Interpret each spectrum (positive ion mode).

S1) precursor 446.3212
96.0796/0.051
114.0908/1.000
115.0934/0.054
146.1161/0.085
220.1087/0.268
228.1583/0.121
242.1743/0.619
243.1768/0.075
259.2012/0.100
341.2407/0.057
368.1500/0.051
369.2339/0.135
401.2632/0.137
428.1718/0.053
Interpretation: Ion formula probably C22H44N3O6+. Eluted at 340 s.
Peak formulas, by exact mass: 401.2632 C20H37N2O6+ (loss of C2H7N) | 341.2407 C18H33N2O4+ | 259.2012 C13H27N2O3+ | 242.1743 C13H24NO3+ | 228.1583 C12H22NO3+ | 220.1087 C13H16O3+• | 146.1161 C7H16NO2+ | 114.0908 C6H12NO+ | 96.0796 C6H10N+

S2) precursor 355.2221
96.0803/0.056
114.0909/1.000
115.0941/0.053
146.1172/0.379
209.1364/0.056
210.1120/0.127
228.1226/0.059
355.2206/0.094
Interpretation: C18H31N2O5+; most likely C18H30N2O5 as [M+H]+. No structure assigned. Eluted at 341 s.
Chance of each structure for C18H30N2O5 [M+H]+: COC(=O)CCCCCNC(=O)CCCCCN1C(=O)CC(C)C1=O (in silico) (0.11) | none of these (0.89)
Peak formulas, by exact mass: 355.2206 C18H31N2O5+ (precursor) | 228.1226 C11H18NO4+ | 210.1120 C11H16NO3+ | 146.1172 C7H16NO2+ | 114.0909 C6H12NO+ | 96.0803 C6H10N+

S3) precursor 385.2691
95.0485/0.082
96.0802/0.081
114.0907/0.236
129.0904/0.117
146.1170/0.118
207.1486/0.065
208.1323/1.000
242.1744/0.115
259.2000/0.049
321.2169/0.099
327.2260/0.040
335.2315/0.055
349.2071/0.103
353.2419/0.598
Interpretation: C20H37N2O5+; most likely C20H36N2O5 as [M+H]+. No structure assigned. Class: Fatty Acyls. Eluted at 342 s.
Peak formulas, by exact mass: 353.2419 C19H33N2O4+ (loss of CH4O) | 335.2315 C19H31N2O3+ (loss of CH6O2) | 327.2260 C17H31N2O4+ (loss of C3H6O) | 321.2169 C18H29N2O3+ (loss of C2H8O2) | 259.2000 C13H27N2O3+ | 242.1744 C13H24NO3+ | 208.1323 C12H18NO2+ | 207.1486 C12H19N2O+ | 146.1170 C7H16NO2+ | 129.0904 C7H13O2+ | 114.0907 C6H12NO+ | 96.0802 C6H10N+ | 95.0485 C6H7O+

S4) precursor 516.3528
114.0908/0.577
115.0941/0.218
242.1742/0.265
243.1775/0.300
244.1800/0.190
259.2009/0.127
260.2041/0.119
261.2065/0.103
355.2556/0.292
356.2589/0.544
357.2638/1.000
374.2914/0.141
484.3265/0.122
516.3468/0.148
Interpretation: Precursor loses CH4O to 484.3265. Low-mass fragments fit 114.0908 C6H12NO+. Eluted at 346 s.

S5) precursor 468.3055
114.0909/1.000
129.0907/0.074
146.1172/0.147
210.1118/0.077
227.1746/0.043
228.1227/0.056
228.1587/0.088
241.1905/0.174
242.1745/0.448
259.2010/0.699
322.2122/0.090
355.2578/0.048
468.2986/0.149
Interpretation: C24H42N3O6+; most likely C24H41N3O6 as [M+H]+. No structure assigned. Eluted at 346 s.
Chance of each structure for C24H41N3O6 [M+H]+: COC(=O)CCCCCNC(=O)CCCCCNC(=O)CCCCCN1C(=O)CC(C)C1=O (in silico) (0.14) | none of these (0.86)
Peak formulas, by exact mass: 355.2578 C19H35N2O4+ | 322.2122 C17H28N3O3+ | 259.2010 C13H27N2O3+ | 242.1745 C13H24NO3+ | 241.1905 C13H25N2O2+ | 228.1587 C12H22NO3+ | 228.1227 C11H18NO4+ | 227.1746 C12H23N2O2+ | 210.1118 C11H16NO3+ | 146.1172 C7H16NO2+ | 129.0907 C7H13O2+ | 114.0909 C6H12NO+

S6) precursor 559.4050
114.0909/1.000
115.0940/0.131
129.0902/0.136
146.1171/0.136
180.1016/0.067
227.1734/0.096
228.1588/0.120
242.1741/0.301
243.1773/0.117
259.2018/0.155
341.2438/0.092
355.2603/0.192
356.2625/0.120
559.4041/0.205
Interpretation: Low-mass fragments fit 146.1171 C7H16NO2+, 129.0902 C7H13O2+, 114.0909 C6H12NO+. Eluted at 348 s.

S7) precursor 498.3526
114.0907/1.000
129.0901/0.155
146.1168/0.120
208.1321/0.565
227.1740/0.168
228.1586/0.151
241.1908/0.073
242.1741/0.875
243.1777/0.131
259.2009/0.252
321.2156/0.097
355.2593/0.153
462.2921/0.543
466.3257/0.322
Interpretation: Ion formula probably C26H48N3O6+. Eluted at 350 s.
Peak formulas, by exact mass: 466.3257 C25H44N3O5+ (loss of CH4O) | 321.2156 C18H29N2O3+ | 259.2009 C13H27N2O3+ | 242.1741 C13H24NO3+ | 241.1908 C13H25N2O2+ | 228.1586 C12H22NO3+ | 227.1740 C12H23N2O2+ | 208.1321 C12H18NO2+ | 146.1168 C7H16NO2+ | 129.0901 C7H13O2+ | 114.0907 C6H12NO+

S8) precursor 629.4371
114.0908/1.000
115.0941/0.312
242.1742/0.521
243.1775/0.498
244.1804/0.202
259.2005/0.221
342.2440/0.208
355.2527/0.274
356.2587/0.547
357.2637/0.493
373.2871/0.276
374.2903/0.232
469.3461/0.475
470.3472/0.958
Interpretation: Ion formula probably C34H57N6O5+. Eluted at 353 s.
Peak formulas, by exact mass: 470.3472 C27H44N5O2+ | 469.3461 C23H45N6O4+ | 374.2903 C21H36N5O+ | 373.2871 C28H37+ | 357.2637 C21H33N4O+ | 259.2005 C13H27N2O3+ | 242.1742 C13H24NO3+ | 114.0908 C6H12NO+

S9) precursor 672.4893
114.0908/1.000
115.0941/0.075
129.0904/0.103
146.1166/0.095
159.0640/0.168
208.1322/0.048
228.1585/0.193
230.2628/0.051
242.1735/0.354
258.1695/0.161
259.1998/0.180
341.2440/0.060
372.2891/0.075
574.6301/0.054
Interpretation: Low-mass fragments fit 129.0904 C7H13O2+, 114.0908 C6H12NO+. Eluted at 355 s.

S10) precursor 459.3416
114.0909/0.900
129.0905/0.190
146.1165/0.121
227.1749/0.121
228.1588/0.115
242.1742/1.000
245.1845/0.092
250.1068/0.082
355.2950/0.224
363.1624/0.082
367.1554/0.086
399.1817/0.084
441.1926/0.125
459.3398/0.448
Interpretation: Ion formula probably C24H47N2O6+. Eluted at 360 s.
Peak formulas, by exact mass: 459.3398 C24H47N2O6+ (precursor) | 355.2950 C20H39N2O3+ | 250.1068 C13H16NO4+ | 245.1845 C12H25N2O3+ | 242.1742 C13H24NO3+ | 228.1588 C12H22NO3+ | 227.1749 C12H23N2O2+ | 146.1165 C7H16NO2+ | 129.0905 C7H13O2+ | 114.0909 C6H12NO+

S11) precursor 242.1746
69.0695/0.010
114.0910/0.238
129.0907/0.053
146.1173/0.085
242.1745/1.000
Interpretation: C13H24NO3+; most likely C13H23NO3 as [M+H]+. No structure assigned. Eluted at 363 s.
Peak formulas, by exact mass: 242.1745 C13H24NO3+ (precursor) | 146.1173 C7H16NO2+ (loss of C6H8O) | 129.0907 C7H13O2+ | 114.0910 C6H12NO+ | 69.0695 C5H9+

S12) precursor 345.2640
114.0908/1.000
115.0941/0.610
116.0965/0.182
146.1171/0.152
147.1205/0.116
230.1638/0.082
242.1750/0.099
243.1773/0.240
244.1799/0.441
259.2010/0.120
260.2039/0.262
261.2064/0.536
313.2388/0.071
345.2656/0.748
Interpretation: Low-mass fragments fit 114.0908 C6H12NO+. Eluted at 364 s.

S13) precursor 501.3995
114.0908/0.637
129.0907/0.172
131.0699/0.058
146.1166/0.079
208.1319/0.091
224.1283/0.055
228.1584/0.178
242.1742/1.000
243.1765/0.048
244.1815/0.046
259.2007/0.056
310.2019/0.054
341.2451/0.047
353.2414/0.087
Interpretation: Ranked ion formulas (unconfirmed): C26H53N4O5+ 0.09. Low-mass fragments fit 131.0699 C6H11O3+, 129.0907 C7H13O2+, 114.0908 C6H12NO+. Eluted at 368 s.

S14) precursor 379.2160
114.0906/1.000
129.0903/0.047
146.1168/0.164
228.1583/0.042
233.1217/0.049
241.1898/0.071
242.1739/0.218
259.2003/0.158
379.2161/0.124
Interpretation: Low-mass fragments fit 146.1168 C7H16NO2+, 114.0906 C6H12NO+. Eluted at 374 s.

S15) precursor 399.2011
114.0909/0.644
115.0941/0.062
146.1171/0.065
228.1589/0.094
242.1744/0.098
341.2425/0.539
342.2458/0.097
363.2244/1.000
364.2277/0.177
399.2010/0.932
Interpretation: Ion formula probably C18H33ClN2NaO4+. Eluted at 374 s.
Peak formulas, by exact mass: 399.2010 C18H33ClN2NaO4+ (precursor) | 363.2244 C18H32N2NaO4+ (loss of HCl) | 341.2425 C18H33N2O4+ (loss of ClNa) | 242.1744 C13H24NO3+ | 228.1589 C12H22NO3+ | 146.1171 C7H16NO2+ | 114.0909 C6H12NO+

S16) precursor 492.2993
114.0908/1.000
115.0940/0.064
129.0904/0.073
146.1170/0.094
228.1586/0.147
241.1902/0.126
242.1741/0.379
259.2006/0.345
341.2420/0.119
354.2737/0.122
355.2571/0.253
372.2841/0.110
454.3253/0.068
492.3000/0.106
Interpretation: Low-mass fragments fit 146.1170 C7H16NO2+, 129.0904 C7H13O2+, 114.0908 C6H12NO+. Eluted at 376 s.

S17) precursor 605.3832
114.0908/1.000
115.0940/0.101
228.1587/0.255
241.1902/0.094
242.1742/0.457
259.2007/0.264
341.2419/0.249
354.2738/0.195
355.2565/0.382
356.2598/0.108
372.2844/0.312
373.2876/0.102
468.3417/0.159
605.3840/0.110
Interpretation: Low-mass fragments fit 114.0908 C6H12NO+. Eluted at 379 s.

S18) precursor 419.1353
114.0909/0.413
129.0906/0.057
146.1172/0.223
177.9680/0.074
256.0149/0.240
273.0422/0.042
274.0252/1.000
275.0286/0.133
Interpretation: Low-mass fragments fit 146.1172 C7H16NO2+, 129.0906 C7H13O2+, 114.0909 C6H12NO+. Eluted at 382 s.

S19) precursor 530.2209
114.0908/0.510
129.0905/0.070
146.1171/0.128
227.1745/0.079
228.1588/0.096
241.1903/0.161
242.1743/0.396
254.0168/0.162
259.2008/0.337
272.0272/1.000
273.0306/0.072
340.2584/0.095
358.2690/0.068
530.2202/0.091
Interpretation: Low-mass fragments fit 146.1171 C7H16NO2+, 129.0905 C7H13O2+, 114.0908 C6H12NO+. Eluted at 383 s.

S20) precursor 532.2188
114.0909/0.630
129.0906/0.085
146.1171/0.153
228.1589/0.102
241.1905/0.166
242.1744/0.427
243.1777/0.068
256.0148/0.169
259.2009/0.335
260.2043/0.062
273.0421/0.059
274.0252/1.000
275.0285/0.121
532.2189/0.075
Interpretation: Low-mass fragments fit 146.1171 C7H16NO2+, 129.0906 C7H13O2+, 114.0909 C6H12NO+. Eluted at 383 s.

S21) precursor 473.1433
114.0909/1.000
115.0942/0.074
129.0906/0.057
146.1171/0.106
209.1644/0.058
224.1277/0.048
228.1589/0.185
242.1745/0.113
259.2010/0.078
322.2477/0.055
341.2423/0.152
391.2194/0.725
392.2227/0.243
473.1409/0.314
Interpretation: Low-mass fragments fit 146.1171 C7H16NO2+, 129.0906 C7H13O2+, 114.0909 C6H12NO+. Eluted at 385 s.

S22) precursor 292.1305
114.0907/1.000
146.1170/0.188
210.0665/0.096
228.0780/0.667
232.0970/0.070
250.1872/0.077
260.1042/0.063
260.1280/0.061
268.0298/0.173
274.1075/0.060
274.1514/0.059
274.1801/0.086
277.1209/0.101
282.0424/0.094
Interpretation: Ranked ion formulas (unconfirmed): C12H23NO5P+ 0.43. Low-mass fragments fit 146.1170 C7H16NO2+, 114.0907 C6H12NO+. Eluted at 385 s.

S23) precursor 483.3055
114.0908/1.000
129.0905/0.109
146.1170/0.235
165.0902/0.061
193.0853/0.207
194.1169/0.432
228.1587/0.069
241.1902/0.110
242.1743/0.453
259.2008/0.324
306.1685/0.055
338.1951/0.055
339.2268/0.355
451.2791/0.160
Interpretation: C25H43N2O7+; most likely C25H42N2O7 as [M+H]+. No structure assigned. Eluted at 386 s.
Peak formulas, by exact mass: 451.2791 C24H39N2O6+ (loss of CH4O) | 339.2268 C18H31N2O4+ | 338.1951 C18H28NO5+ | 306.1685 C17H24NO4+ | 259.2008 C13H27N2O3+ | 242.1743 C13H24NO3+ | 241.1902 C13H25N2O2+ | 228.1587 C12H22NO3+ | 194.1169 C11H16NO2+ | 193.0853 C11H13O3+ | 165.0902 C10H13O2+ | 146.1170 C7H16NO2+ | 129.0905 C7H13O2+ | 114.0908 C6H12NO+

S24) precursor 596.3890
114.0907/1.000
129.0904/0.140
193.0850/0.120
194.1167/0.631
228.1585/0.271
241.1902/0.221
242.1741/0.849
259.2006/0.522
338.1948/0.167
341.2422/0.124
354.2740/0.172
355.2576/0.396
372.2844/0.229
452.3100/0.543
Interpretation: Ion formula probably C31H54N3O8+. Eluted at 386 s.
Peak formulas, by exact mass: 452.3100 C24H42N3O5+ | 372.2844 C19H38N3O4+ | 355.2576 C19H35N2O4+ | 354.2740 C19H36N3O3+ | 341.2422 C18H33N2O4+ | 338.1948 C18H28NO5+ | 259.2006 C13H27N2O3+ | 242.1741 C13H24NO3+ | 241.1902 C13H25N2O2+ | 228.1585 C12H22NO3+ | 194.1167 C11H16NO2+ | 193.0850 C11H13O3+ | 129.0904 C7H13O2+ | 114.0907 C6H12NO+

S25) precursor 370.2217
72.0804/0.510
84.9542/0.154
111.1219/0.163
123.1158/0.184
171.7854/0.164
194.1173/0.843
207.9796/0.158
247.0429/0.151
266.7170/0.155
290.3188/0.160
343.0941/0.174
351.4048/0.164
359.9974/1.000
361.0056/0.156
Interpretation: Ion formula C19H32NO6+; adduct and structure open. A better scan would help confirm this. Eluted at 386 s.

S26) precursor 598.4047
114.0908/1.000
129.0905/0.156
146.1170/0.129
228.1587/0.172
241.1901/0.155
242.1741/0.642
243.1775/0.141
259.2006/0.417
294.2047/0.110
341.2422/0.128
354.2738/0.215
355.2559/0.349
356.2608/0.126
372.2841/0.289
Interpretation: Low-mass fragments fit 146.1170 C7H16NO2+, 129.0905 C7H13O2+, 114.0908 C6H12NO+. Eluted at 390 s.

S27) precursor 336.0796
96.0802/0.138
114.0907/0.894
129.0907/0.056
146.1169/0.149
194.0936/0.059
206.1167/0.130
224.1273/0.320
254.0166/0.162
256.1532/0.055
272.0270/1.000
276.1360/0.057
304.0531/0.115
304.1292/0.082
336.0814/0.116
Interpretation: C13H23BrNO4+; most likely C13H22BrNO4 as [M+H]+. No structure assigned. Class: Fatty Acyls. Eluted at 396 s.
Peak formulas, by exact mass: 336.0814 C13H23BrNO4+ (precursor) | 304.0531 C12H19BrNO3+ (loss of CH4O) | 272.0270 C11H15BrNO2+ (loss of C2H8O2) | 256.1532 C13H22NO4+ (loss of HBr) | 254.0166 C11H13BrNO+ (loss of C2H10O3) | 224.1273 C12H18NO3+ | 206.1167 C12H16NO2+ | 146.1169 C7H16NO2+ | 129.0907 C7H13O2+ | 114.0907 C6H12NO+ | 96.0802 C6H10N+

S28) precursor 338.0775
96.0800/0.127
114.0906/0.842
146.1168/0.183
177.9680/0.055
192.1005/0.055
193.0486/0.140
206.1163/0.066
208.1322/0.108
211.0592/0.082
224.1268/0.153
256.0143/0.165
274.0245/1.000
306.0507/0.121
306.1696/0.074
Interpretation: Ion formula probably C12H17N3NaO5S+. Eluted at 397 s.
Peak formulas, by exact mass: 306.0507 C11H13N3NaO4S+ (loss of CH4O) | 211.0592 C10H11O5+ | 193.0486 C10H9O4+ | 192.1005 C11H14NO2+ | 177.9680 C4HN3NaO2S+ | 114.0906 C6H12NO+ | 96.0800 C6H10N+

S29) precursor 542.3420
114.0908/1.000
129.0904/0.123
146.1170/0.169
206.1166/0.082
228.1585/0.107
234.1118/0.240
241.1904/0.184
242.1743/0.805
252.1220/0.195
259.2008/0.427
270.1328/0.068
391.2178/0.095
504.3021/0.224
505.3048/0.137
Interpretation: Ion formula probably C27H48N3O8+. Eluted at 399 s.
Peak formulas, by exact mass: 270.1328 C13H20NO5+ | 259.2008 C13H27N2O3+ | 252.1220 C13H18NO4+ | 242.1743 C13H24NO3+ | 241.1904 C13H25N2O2+ | 234.1118 C13H16NO3+ | 228.1585 C12H22NO3+ | 206.1166 C12H16NO2+ | 146.1170 C7H16NO2+ | 129.0904 C7H13O2+ | 114.0908 C6H12NO+

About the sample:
Source given for the study: environmental samples
Acquired on: Q Exactive
This injection: setting: GOSHIP cruise, Pacific, deep water (>500 m); material: deep seawater dissolved organic matter
Title: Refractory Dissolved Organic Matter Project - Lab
